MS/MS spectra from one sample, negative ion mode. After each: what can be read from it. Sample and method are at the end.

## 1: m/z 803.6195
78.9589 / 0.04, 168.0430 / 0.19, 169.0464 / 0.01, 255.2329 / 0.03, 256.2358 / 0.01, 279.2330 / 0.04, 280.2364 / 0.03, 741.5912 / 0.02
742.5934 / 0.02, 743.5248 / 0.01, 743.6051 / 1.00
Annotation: Likely the lipid SM 38:2;O2 (C43H85N2O6P, [M+HCOO]-). The selected precursor is its M+2 isotope peak. RT = 12.6 min Energy setting: 30.

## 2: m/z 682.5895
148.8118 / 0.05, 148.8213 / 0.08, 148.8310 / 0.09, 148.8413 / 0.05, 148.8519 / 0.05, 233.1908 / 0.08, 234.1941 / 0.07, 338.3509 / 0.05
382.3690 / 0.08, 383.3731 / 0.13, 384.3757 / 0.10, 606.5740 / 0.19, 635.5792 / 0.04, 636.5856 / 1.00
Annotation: Ion formula probably C41H78NO6-. The selected precursor is its M+2 isotope peak. RT = 12.7 min Energy setting: 30.

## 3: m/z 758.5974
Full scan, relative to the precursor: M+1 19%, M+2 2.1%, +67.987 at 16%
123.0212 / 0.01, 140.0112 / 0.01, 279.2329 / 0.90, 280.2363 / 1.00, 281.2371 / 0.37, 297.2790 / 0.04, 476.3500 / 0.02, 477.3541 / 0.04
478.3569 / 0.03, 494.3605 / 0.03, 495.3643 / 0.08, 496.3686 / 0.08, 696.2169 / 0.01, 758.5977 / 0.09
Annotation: Composition C43H83NO7P-; not identified further. Likely class: Glycerophospholipids. The selected precursor is its M+2 isotope peak. RT = 12.6 min Energy setting: 30.

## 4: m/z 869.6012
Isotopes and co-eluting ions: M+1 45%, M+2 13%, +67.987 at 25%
90.9052 / 0.03, 112.9855 / 1.00 [C2H2NaO4-], 124.1562 / 0.03, 223.9638 / 0.04, 406.3300 / 0.04, 464.1143 / 0.03, 550.2548 / 0.04, 654.2980 / 0.03
741.5922 / 0.30
Annotation: Ion formula probably C45H87N2NaO10P-. Another ion of the same compound would help confirm this. RT = 12.4 min Energy setting: 30.

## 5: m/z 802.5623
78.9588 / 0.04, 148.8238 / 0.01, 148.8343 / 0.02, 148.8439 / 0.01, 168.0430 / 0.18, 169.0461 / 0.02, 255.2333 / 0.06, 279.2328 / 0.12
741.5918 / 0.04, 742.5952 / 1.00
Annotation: Ion formula probably C43H81NO10P-. Some main peaks are unassigned, so the spectrum may be mixed. The spectrum may be mixed. RT = 12.6 min Energy setting: 30.

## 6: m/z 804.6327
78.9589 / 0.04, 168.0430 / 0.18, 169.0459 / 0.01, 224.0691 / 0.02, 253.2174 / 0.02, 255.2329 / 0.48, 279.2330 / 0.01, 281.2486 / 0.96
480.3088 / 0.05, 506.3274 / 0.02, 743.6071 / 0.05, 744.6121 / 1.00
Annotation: Lipid SM 38:1;O2 (C43H87N2O6P, [M+HCOO]-); chains and positions are not fixed. The selected precursor is its M+1 isotope peak. The spectrum may be mixed. RT = 12.7 min Energy setting: 30.

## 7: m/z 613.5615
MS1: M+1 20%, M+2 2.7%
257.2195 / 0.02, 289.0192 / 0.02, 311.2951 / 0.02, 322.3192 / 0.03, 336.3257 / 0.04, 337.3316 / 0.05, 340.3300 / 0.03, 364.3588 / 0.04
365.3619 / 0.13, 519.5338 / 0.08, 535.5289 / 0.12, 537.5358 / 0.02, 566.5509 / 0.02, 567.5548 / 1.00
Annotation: Reads as inorganic or metal-containing ion. RT = 12.3 min Energy setting: 30.

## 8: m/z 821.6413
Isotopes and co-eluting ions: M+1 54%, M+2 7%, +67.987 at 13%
78.9588 / 0.08 [O3P-], 122.9851 / 0.02, 168.0430 / 0.42 [C4H11NO4P-], 277.2174 / 0.03, 278.2210 / 0.01, 279.2326 / 0.08 [C18H31O2-], 280.2359 / 0.06, 281.2492 / 0.01
282.2514 / 0.01, 406.7134 / 0.01, 761.6169 / 1.00 [C42H86N2O7P- loss of C2H4O2], 771.6046 / 0.02, 778.3845 / 0.01, 781.0212 / 0.01
Annotation: Likely the lipid SM 38:0;O3 (C43H89N2O7P, [M+HCOO]-). RT = 12.5 min Energy setting: 30.

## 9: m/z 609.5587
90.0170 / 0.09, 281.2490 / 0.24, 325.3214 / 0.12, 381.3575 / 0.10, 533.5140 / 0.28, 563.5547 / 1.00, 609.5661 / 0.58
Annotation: Precursor loses CH2O2 to 563.5547. Formula candidates: C37H73N2O4- 0.73; C42H73O2- 0.16. Assuming C37H73N2O4-: assigned ions: 563.5547 C36H71N2O2-, 325.3214 C20H41N2O-, 281.2490 C18H33O2-. RT = 12.4 min Energy setting: 30.

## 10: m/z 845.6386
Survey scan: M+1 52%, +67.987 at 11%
78.9589 / 0.10 [O3P-], 122.9851 / 0.03, 168.0430 / 0.45 [C4H11NO4P-], 279.2331 / 0.11 [C18H31O2-], 280.2364 / 0.07, 297.2800 / 0.04 [C19H37O2-], 298.2834 / 0.04, 785.6181 / 1.00 [C44H86N2O7P- loss of C2H4O2]
Annotation: A weak lead: SM 40:2;O3, C45H89N2O7P, [M+HCOO]-. RT = 12.7 min Energy setting: 30.

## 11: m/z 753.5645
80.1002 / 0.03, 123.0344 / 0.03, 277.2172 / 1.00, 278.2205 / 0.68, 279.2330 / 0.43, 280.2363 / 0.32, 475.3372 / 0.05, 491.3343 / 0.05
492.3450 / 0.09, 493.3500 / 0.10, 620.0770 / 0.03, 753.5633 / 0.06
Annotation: Likely the lipid PE O-38:4 (C43H80NO7P, [M-H]-). The selected precursor is its M+1 isotope peak. RT = 12.4 min Energy setting: 30.

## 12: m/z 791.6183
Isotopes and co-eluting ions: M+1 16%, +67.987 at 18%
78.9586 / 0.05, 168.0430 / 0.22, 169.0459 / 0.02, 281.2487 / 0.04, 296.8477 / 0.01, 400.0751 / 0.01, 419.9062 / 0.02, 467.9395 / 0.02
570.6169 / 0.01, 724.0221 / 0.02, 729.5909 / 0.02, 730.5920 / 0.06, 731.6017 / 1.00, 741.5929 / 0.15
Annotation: Ion formula probably C43H86N2O8P-. The selected precursor is its M+2 isotope peak. RT = 12.5 min Energy setting: 30.

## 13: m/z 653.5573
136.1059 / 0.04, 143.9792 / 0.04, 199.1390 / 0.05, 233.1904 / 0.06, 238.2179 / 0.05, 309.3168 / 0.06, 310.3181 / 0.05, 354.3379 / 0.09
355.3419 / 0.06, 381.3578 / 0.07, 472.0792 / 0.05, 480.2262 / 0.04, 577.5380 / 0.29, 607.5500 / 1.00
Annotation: Composition C39H74NO6-; not identified further. The selected precursor is its M+1 isotope peak. RT = 12.5 min Energy setting: 30.

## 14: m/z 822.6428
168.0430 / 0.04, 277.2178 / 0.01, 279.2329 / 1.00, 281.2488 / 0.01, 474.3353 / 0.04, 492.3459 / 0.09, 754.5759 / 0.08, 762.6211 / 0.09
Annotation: Likely the lipid SM 38:0;O3 (C43H89N2O7P, [M+HCOO]-). The selected precursor is its M+1 isotope peak. The spectrum may be mixed. RT = 12.6 min Energy setting: 30.

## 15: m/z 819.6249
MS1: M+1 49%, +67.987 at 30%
78.9588 / 0.10 [O3P-], 122.9847 / 0.03, 153.8647 / 0.02, 168.0429 / 0.45 [C4H11NO4P-], 269.2489 / 0.14 [C17H33O2-], 270.2526 / 0.06, 279.2330 / 0.07 [C18H31O2-], 281.2488 / 0.25 [C18H33O2-]
282.2514 / 0.12, 406.7422 / 0.03, 495.3270 / 0.03, 507.5687 / 0.03, 707.3802 / 0.03, 759.6024 / 1.00 [C42H84N2O7P- loss of C2H4O2]
Annotation: A weak lead: SM 38:1;O3, C43H87N2O7P, [M+HCOO]-. RT = 12.7 min Energy setting: 30.

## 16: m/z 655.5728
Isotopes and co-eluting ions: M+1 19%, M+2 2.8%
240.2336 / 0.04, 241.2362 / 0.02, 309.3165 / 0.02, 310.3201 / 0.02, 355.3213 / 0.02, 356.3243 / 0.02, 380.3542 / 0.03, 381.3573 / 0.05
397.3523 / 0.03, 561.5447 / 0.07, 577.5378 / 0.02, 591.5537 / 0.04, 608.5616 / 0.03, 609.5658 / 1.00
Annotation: Reads as inorganic or metal-containing ion. RT = 12.4 min Energy setting: 30.

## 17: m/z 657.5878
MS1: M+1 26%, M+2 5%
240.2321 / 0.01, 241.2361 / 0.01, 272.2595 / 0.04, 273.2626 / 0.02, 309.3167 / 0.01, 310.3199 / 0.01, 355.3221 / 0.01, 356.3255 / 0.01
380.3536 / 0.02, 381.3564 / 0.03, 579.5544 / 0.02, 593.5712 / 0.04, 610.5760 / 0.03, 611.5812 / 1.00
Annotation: Composition C39H78NO6-; not identified further. The selected precursor is its M+1 isotope peak. RT = 12.6 min Energy setting: 30.

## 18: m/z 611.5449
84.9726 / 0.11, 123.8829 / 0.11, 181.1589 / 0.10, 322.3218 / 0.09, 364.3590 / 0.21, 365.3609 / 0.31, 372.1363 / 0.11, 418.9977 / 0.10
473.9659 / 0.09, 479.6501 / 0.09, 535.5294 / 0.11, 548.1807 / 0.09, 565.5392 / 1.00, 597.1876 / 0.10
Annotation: Composition C37H72NO5-; not identified further. The selected precursor is its M+1 isotope peak. RT = 12.7 min Energy setting: 30.

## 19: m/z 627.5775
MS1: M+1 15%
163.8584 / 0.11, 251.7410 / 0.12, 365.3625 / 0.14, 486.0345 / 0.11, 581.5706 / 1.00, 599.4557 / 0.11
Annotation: Reads as inorganic or metal-containing ion. RT = 12.7 min Energy setting: 30.

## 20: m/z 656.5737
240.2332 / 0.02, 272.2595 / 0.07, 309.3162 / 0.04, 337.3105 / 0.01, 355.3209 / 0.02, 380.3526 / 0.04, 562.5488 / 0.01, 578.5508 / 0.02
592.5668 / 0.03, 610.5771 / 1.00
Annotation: Reads as inorganic or metal-containing ion. The spectrum may be mixed. RT = 12.6 min Energy setting: 30.

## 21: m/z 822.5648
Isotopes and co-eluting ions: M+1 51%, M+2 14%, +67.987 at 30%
168.0430 / 0.03, 277.2173 / 0.02, 279.2329 / 1.00 [C18H31O2-], 281.2489 / 0.02, 474.3352 / 0.04, 492.3458 / 0.09, 754.5760 / 0.08, 762.6206 / 0.06
Annotation: Likely the lipid PE O-38:3 (C43H82NO7P, [M-H+HCOONa]-). Another ion of the same compound would help confirm this. RT = 12.5 min Energy setting: 30.

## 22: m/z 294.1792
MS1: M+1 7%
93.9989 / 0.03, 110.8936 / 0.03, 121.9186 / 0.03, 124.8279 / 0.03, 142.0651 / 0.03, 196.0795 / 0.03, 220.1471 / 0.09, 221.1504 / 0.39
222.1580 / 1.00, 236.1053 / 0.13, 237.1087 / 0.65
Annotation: Composition C17H25O4-; not identified further. The selected precursor is its M+1 isotope peak. RT = 12.6 min Energy setting: 30.

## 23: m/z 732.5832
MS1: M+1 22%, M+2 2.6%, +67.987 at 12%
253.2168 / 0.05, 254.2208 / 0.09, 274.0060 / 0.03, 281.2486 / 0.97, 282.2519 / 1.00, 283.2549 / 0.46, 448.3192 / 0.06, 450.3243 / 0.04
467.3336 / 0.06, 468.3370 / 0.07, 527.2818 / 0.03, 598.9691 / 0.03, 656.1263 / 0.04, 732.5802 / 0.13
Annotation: Ion formula probably C41H81NO7P-. The selected precursor is its M+2 isotope peak. RT = 12.5 min Energy setting: 30.

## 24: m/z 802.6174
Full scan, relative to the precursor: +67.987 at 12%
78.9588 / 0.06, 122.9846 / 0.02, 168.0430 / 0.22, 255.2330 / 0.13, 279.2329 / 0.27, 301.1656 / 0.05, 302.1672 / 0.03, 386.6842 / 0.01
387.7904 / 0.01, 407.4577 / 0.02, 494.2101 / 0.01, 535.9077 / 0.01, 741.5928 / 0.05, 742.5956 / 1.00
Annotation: Likely the lipid SM 38:2;O2 (C43H85N2O6P, [M+HCOO]-). The selected precursor is its M+1 isotope peak. RT = 12.7 min Energy setting: 30.

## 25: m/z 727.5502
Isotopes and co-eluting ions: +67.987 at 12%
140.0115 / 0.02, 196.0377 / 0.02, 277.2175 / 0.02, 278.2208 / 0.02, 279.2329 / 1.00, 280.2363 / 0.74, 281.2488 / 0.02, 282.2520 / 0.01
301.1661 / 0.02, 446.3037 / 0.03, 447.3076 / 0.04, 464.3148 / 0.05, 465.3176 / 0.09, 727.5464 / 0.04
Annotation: Likely the lipid PE O-36:3 (C41H78NO7P, [M-H]-). The selected precursor is its M+1 isotope peak. RT = 12.4 min Energy setting: 30.

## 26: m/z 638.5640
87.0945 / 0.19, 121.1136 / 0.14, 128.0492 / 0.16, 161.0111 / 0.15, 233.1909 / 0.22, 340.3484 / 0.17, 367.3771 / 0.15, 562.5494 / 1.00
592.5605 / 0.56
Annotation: Ion formula probably C39H74NO5-. The selected precursor is its M+2 isotope peak. RT = 12.5 min Energy setting: 30.

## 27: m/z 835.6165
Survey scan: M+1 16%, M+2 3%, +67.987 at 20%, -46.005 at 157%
78.9586 / 0.06 [O3P-], 168.0429 / 0.25 [C4H11NO4P-], 169.0459 / 0.07, 281.2487 / 0.74 [C18H33O2-], 282.2521 / 1.00, 283.2527 / 0.41, 284.2705 / 0.32, 285.2702 / 0.24
286.2746 / 0.05, 352.1118 / 0.05, 727.8323 / 0.05, 774.6169 / 0.05, 775.6260 / 0.67, 785.6170 / 0.15
Annotation: Ion formula probably C44H88N2O10P-. Another ion of the same compound would help confirm this. RT = 12.7 min Energy setting: 30.

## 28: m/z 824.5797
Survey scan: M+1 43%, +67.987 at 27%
277.2177 / 0.01, 279.2330 / 1.00 [C18H31O2-], 280.2360 / 0.04, 281.2496 / 0.11 [C18H33O2-], 282.2519 / 0.02, 283.2649 / 0.05 [C18H35O2-], 476.3501 / 0.03, 494.3616 / 0.11 [C25H53NO6P-]
756.5920 / 0.12
Annotation: Likely the lipid PE O-38:2 (C43H84NO7P, [M-H+HCOONa]-). Another ion of the same compound would help confirm this. RT = 12.7 min Energy setting: 30.

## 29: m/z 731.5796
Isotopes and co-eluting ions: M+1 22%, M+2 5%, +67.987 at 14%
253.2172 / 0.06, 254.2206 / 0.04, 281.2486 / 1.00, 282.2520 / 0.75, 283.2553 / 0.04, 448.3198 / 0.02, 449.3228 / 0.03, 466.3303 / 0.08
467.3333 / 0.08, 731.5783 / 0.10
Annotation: Likely the lipid PE O-36:1 (C41H82NO7P, [M-H]-). The selected precursor is its M+1 isotope peak. RT = 12.5 min Energy setting: 30.

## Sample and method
Species: Helicoverpa armigera
Instrument: Thermo Fusion Tribrid Orbitrap
Preparation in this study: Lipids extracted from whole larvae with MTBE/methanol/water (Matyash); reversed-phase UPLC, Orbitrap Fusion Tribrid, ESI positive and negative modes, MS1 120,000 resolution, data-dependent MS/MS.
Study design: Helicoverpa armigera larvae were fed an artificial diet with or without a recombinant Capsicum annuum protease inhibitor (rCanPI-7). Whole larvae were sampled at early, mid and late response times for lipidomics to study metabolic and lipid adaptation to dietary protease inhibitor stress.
Medium: artificial diet
Treatment: artificial diet with rCanPI-7 protease inhibitor
Time: late response (48 h)
Method: negative mode
Material: whole larvae
Dataset: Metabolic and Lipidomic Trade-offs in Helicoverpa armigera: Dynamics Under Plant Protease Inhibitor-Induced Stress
